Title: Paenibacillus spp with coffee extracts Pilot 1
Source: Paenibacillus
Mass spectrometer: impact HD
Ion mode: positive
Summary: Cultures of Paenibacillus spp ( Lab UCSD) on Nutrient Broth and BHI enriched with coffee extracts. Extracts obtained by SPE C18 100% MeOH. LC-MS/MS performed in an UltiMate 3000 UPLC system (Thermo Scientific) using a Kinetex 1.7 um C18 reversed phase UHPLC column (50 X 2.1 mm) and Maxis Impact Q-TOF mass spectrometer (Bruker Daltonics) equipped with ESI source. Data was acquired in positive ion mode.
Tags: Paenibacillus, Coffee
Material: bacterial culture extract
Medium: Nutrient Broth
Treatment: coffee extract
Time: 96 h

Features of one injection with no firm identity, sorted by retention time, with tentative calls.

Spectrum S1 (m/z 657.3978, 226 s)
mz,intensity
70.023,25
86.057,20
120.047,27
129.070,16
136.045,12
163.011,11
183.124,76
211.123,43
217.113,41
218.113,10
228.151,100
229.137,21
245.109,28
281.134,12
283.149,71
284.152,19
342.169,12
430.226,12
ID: Unassigned.

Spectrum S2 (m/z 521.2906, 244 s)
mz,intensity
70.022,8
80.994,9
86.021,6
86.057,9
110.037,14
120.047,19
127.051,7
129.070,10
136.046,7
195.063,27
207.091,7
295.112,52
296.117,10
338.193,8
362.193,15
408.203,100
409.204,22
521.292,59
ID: Unassigned.

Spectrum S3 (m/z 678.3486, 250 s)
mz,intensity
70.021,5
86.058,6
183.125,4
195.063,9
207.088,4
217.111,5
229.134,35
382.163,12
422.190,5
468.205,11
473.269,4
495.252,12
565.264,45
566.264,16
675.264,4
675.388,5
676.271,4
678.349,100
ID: Unassigned.

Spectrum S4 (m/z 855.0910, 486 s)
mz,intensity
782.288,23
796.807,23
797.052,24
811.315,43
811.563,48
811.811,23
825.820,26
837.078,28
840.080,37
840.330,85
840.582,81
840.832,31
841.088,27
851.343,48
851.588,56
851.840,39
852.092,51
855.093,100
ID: Losses from the precursor: H2O to 837.078.
